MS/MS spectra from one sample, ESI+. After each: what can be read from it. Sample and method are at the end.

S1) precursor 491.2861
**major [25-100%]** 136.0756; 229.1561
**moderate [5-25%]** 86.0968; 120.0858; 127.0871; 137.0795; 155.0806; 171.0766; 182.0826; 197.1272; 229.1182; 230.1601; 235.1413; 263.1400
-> Fragments: 136.0756 C8H10NO+, 127.0871 C6H11N2O+. Tentative composition C25H39N4O6+. Retention time: 2.6 min.
Structure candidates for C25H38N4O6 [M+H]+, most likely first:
0.23 tyrosyl-l-valyl-l-prolyl-l-leucine, CC(C)CC(NC(=O)C1CCCN1C(=O)C(NC(=O)C(N)Cc1ccc(O)cc1)C(C)C)C(=O)O
0.03 CCC(C)C(NC(=O)C1CCCN1C(=O)C(Cc1ccc(O)cc1)NC(=O)C(N)C(C)C)C(=O)O (in silico)
0.74 not listed

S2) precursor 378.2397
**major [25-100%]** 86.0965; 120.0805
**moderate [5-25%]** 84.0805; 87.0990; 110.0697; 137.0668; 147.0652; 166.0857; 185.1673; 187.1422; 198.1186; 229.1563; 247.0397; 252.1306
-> Peaks explained: 166.0857 C9H12NO2+, 147.0652 C6H11O4+, 120.0805 C8H10N+, 86.0965 C5H12N+. C20H32N3O4+; most likely C20H31N3O4 as [M+H]+. No structure assigned. Retention time: 2.7 min.
Structure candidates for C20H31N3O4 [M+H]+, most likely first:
0.23 Leu-Val-Phe, CC(C)CC(N)C(=O)NC(C(=O)NC(Cc1ccccc1)C(=O)O)C(C)C
0.04 Ile-Val-Phe, CCC(C)C(N)C(=O)NC(C(=O)NC(Cc1ccccc1)C(=O)O)C(C)C
0.04 Leu-Phe-Val, CC(C)CC(N)C(=O)NC(Cc1ccccc1)C(=O)NC(C(=O)O)C(C)C
0.03 Phe-Leu-Val, CC(C)CC(NC(=O)C(N)Cc1ccccc1)C(=O)NC(C(=O)O)C(C)C
0.03 CCCC(NC(=O)C(N)CC(C)C)C(=O)NC(Cc1ccccc1)C(=O)O (in silico)
0.63 not listed

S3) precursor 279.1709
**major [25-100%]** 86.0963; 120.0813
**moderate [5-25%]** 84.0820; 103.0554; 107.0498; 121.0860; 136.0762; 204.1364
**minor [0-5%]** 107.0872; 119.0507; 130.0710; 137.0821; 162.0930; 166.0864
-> Main product ions: 136.0762 C8H10NO+, 120.0813 C8H10N+, 86.0963 C5H12N+. Likely H-Ile-Phe, CCC(C)C(N)C(=O)NC(Cc1ccccc1)C(=O)O or a close isomer (C15H22N2O3, [M+H]+). Likely class: Carboxylic acids and derivatives. Retention time: 2.6 min.
Structure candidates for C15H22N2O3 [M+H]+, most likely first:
0.30 H-Leu-Phe-OH, CC(C)CC(N)C(=O)NC(Cc1ccccc1)C(=O)O
0.12 H-Ile-Phe, CCC(C)C(N)C(=O)NC(Cc1ccccc1)C(=O)O
0.58 not listed

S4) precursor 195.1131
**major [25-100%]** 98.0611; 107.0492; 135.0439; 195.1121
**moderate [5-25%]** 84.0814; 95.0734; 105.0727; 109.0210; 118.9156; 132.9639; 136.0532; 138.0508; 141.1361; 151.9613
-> Peaks explained: 135.0439 C8H7O2+, 107.0492 C7H7O+, 84.0814 C5H10N+. Tentative composition C10H15N2O2+. Retention time: 2.2 min.

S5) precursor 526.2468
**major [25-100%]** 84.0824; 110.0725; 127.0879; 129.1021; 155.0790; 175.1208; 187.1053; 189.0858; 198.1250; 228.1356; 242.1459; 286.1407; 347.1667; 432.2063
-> Not annotated. Retention time: 2.2 min.

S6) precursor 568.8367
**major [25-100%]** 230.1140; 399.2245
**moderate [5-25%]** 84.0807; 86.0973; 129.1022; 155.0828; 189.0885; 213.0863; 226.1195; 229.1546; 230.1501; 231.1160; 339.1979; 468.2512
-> Fragments with one fitting formula: 86.0973 C5H12N+, 84.0807 C5H10N+. Commonly read as 86.0973 (leucine or isoleucine immonium), though other structures fit. Retention time: 2.5 min.

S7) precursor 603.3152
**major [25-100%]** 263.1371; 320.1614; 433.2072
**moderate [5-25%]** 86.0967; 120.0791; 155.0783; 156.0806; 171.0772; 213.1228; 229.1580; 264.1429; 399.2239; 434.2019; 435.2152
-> C29H43N6O8+; most likely C29H42N6O8 as [M+H]+. No structure assigned. Likely class: Carboxylic acids and derivatives. This scan alone may not settle the call. Retention time: 2.6 min.

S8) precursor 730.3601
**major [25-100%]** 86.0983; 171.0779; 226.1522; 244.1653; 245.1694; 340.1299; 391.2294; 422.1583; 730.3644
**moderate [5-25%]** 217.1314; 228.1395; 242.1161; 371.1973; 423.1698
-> No confident match or formula. Retention time: 2.6 min.

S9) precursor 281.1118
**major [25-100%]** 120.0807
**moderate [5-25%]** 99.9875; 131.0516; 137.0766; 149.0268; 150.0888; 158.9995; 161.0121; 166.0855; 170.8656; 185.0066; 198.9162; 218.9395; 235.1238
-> C13H17N2O5+; most likely C13H16N2O5 as [M+H]+. No structure assigned. Likely class: Carboxylic acids and derivatives. This scan alone may not settle the call. Retention time: 2.1 min.
Structure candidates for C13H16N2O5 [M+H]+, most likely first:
0.21 Asp-Phe, NC(CC(=O)O)C(=O)NC(Cc1ccccc1)C(=O)O
0.10 H-phe-asp-oh, NC(Cc1ccccc1)C(=O)NC(CC(=O)O)C(=O)O
0.69 not listed

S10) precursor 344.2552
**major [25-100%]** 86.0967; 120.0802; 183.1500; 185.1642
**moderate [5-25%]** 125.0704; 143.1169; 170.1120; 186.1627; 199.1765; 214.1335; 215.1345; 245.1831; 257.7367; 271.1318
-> Tentative composition C17H34N3O4+. This scan alone may not settle the call. Retention time: 2.6 min.

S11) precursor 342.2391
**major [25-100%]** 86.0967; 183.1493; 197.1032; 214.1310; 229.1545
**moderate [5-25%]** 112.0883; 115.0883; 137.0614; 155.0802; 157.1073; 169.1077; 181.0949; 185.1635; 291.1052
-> Peaks explained: 229.1545 C11H21N2O3+, 86.0967 C5H12N+. C17H32N3O4+; most likely C17H31N3O4 as [M+H]+. No structure assigned. Retention time: 2.6 min.
Structure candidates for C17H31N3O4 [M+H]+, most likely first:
0.16 diprotin A, CCC(C)C(N)C(=O)N1CCCC1C(=O)NC(C(=O)O)C(C)CC
0.07 Leu-Pro-Ile, CCC(C)C(NC(=O)C1CCCN1C(=O)C(N)CC(C)C)C(=O)O
0.77 not listed

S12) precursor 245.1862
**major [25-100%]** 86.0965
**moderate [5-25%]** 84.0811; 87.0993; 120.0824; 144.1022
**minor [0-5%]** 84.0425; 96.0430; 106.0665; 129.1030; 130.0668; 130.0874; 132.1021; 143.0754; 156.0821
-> C12H25N2O3+; most likely C12H24N2O3 as [M+H]+. No structure assigned. Likely class: Carboxylic acids and derivatives. This scan alone may not settle the call. Retention time: 2.4 min.
Structure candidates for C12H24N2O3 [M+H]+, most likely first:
0.06 Leucylleucine, CC(C)CC(N)C(=O)NC(CC(C)C)C(=O)O
0.05 H-Leu-Ile-OH, CCC(C)C(NC(=O)C(N)CC(C)C)C(=O)O
0.89 not listed

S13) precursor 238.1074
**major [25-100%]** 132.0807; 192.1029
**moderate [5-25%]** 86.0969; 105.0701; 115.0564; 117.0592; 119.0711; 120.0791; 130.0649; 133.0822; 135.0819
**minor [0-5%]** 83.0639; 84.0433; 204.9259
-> Neutral losses: CH2O2 to 192.1029. C12H16NO4+; most likely C12H15NO4 as [M+H]+. No structure assigned. Likely class: Carboxylic acids and derivatives. This scan alone may not settle the call. Retention time: 2.1 min.
Structure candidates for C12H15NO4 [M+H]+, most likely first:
0.12 2-[(2-methoxyacetyl)amino]-3-phenylpropanoic acid, COCC(=O)NC(Cc1ccccc1)C(=O)O
0.05 N-lactoyl-phenylalanine, CC(O)C(=O)NC(Cc1ccccc1)C(=O)O
0.83 not listed

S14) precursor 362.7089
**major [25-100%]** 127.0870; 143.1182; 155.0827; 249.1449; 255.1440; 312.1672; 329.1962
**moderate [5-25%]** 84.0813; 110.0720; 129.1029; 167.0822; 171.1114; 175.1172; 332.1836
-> Fragments with one fitting formula: 143.1182 C7H15N2O+, 129.1029 C6H13N2O+, 127.0870 C6H11N2O+, 84.0813 C5H10N+. Commonly read as 84.0813 (lysine or pipecolate immonium), though other structures fit. Retention time: 2.2 min.

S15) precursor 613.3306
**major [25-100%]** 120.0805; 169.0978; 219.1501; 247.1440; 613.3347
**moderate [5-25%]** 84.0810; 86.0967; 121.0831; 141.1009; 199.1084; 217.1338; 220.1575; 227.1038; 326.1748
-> Fragments with one fitting formula: 120.0805 C8H10N+, 86.0967 C5H12N+, 84.0810 C5H10N+. Commonly read as 120.0805 (phenylalanine immonium), 86.0967 (leucine or isoleucine immonium), though other structures fit. Retention time: 2.7 min.

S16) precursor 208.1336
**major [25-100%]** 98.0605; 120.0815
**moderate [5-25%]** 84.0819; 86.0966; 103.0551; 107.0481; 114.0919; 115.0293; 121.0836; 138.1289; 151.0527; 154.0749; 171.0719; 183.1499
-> The ion is C12H18NO2+. This scan alone may not settle the call. Retention time: 2.7 min.

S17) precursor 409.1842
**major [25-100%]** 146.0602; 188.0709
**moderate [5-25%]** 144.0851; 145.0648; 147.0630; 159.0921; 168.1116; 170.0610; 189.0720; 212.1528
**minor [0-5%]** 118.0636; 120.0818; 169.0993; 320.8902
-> The ion is C22H25N4O4+. This scan alone may not settle the call. Retention time: 2.1 min.
Structure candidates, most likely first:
0.30 Tryptophan, NC(Cc1c[nH]c2ccccc12)C(=O)O as [2M+H]+
0.04 NCC(=O)NC(Cc1ccccc1)C(=O)NC(Cc1c[nH]c2ccccc12)C(=O)O as [M+H]+
0.03 3-amino-3-(1H-indol-3-yl)propanoic acid, NC(CC(=O)O)c1c[nH]c2ccccc12 as [2M+H]+
0.63 not listed

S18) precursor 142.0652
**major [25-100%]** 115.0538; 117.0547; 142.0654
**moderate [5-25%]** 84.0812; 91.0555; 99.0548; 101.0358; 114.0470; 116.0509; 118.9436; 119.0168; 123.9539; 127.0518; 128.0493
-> Neutral losses: HCN to 115.0538. The ion is C10H8N+. This scan alone may not settle the call. Retention time: 2.1 min.
Structure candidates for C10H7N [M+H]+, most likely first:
0.04 2-azatricyclo[5.3.1.04,11]undeca-1(10),3,5,7(11),8-pentaene, C1=Cc2c[nH]c3cccc1c23
0.04 3H-cyclobuta[b]indole, C1=Cc2c1[nH]c1ccccc21
0.04 11-azatricyclo[6.2.1.02,7]undeca-1(10),2,4,6,8-pentaene, c1ccc2c3ccc([nH]3)c2c1
0.88 not listed

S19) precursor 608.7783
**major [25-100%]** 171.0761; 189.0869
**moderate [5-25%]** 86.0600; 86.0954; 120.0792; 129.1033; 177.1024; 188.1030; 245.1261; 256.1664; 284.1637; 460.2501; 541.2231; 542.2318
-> Fragments with one fitting formula: 171.0761 C7H11N2O3+, 86.0600 C4H8NO+. Retention time: 2.5 min.

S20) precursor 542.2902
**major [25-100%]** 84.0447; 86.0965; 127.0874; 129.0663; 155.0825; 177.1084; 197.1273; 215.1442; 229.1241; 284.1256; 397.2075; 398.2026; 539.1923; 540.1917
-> Fragments with one fitting formula: 127.0874 C6H11N2O+, 86.0965 C5H12N+, 84.0447 C4H6NO+. Commonly read as 86.0965 (leucine or isoleucine immonium), 84.0447 (glutamate or glutamine fragment), though other structures fit. Retention time: 2.6 min.

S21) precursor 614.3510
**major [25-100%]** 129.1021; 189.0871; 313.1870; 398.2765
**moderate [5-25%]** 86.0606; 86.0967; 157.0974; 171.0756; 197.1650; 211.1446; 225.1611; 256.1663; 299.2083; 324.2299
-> C27H48N7O9+; most likely C27H47N7O9 as [M+H]+. No structure assigned. Retention time: 2.5 min.

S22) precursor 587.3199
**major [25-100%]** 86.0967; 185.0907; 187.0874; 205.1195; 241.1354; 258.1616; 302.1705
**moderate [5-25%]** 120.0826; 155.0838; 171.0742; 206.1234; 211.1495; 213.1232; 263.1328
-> C29H43N6O7+; most likely C29H42N6O7 as [M+H]+. No structure assigned. Likely class: Polypeptides. This scan alone may not settle the call. Retention time: 2.7 min.

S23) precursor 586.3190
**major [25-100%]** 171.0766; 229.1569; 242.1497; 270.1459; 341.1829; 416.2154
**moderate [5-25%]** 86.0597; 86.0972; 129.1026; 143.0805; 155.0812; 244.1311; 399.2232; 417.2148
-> Fragment formulas: 341.1829 C15H25N4O5+, 171.0766 C7H11N2O3+. C25H44N7O9+; most likely C25H43N7O9 as [M+H]+. No structure assigned. Retention time: 2.4 min.

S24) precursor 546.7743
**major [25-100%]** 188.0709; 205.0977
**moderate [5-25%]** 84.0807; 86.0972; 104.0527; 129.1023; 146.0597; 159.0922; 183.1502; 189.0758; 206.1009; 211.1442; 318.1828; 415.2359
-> Fragments with one fitting formula: 86.0972 C5H12N+, 84.0807 C5H10N+. Retention time: 2.7 min.

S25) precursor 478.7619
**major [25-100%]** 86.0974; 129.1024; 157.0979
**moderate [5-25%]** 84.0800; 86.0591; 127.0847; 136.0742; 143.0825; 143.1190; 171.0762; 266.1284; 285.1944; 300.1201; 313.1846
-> Fragments with one fitting formula: 171.0762 C7H11N2O3+, 129.1024 C6H13N2O+, 86.0974 C5H12N+, 86.0591 C4H8NO+, 84.0800 C5H10N+. Commonly read as 86.0974 (leucine or isoleucine immonium), though other structures fit. Retention time: 2.4 min.

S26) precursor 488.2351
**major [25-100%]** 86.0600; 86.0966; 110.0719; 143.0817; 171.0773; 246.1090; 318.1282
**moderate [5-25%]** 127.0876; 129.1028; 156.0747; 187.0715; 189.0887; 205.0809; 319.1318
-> Peaks explained: 318.1282 C12H20N3O7+, 246.1090 C9H16N3O5+, 171.0773 C7H11N2O3+, 143.0817 C6H11N2O2+, 86.0966 C5H12N+, 86.0600 C4H8NO+. C20H34N5O9+; most likely C20H33N5O9 as [M+H]+. No structure assigned. Retention time: 2.2 min.
Structure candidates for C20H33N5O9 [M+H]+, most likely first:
0.25 CC(C)CC(NC(=O)CN)C(=O)N1CC(O)CC1C(=O)NCC(=O)NC(CCC(=O)O)C(=O)O
0.03 CCC(C)C(NC(=O)CN)C(=O)N1CC(O)CC1C(=O)NCC(=O)NC(CCC(=O)O)C(=O)O (in silico)
0.72 not listed

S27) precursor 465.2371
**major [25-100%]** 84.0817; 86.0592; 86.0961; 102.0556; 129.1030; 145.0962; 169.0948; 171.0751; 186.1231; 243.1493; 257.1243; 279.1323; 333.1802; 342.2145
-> Fragments with one fitting formula: 145.0962 C6H13N2O2+, 129.1030 C6H13N2O+, 102.0556 C4H8NO2+, 86.0961 C5H12N+, 86.0592 C4H8NO+, 84.0817 C5H10N+. Commonly read as 86.0961 (leucine or isoleucine immonium), 84.0817 (lysine or pipecolate immonium), though other structures fit. Retention time: 2.2 min.

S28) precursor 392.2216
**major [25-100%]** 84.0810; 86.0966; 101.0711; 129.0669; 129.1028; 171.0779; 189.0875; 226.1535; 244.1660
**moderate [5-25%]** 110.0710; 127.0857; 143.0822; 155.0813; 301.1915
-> Fragments with one fitting formula: 129.1028 C6H13N2O+, 110.0710 C5H8N3+, 101.0711 C4H9N2O+, 86.0966 C5H12N+, 84.0810 C5H10N+. Commonly read as 110.0710 (histidine immonium), 86.0966 (leucine or isoleucine immonium), 84.0810 (lysine or pipecolate immonium), though other structures fit. Retention time: 2.3 min.

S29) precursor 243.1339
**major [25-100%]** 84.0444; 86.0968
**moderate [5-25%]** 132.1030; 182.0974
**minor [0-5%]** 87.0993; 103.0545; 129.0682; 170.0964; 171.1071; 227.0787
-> C11H19N2O4+; most likely C11H18N2O4 as [M+H]+. No structure assigned. Likely class: Carboxylic acids and derivatives. This scan alone may not settle the call. Retention time: 2.5 min.
Structure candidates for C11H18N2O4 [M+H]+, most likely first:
0.08 Pyroglutamylleucine, CC(C)CC(NC(=O)C1CCC(=O)N1)C(=O)O
0.03 PyroglutamylIsoleucine, CCC(C)C(NC(=O)C1CCC(=O)N1)C(=O)O
0.89 not listed

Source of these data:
Source: Mobiluncus mulieris
Instrument: maXis
Study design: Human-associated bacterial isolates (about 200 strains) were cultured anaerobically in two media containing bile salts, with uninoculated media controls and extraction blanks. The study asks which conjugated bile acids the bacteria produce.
Medium: fecal culture medium with bile salts
Material: bacterial culture
Method: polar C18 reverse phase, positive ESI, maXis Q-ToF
Strain: Mobiluncus mulieris UPII 28_I
Time: 72 h anaerobic incubation
Extract: methanol
Title: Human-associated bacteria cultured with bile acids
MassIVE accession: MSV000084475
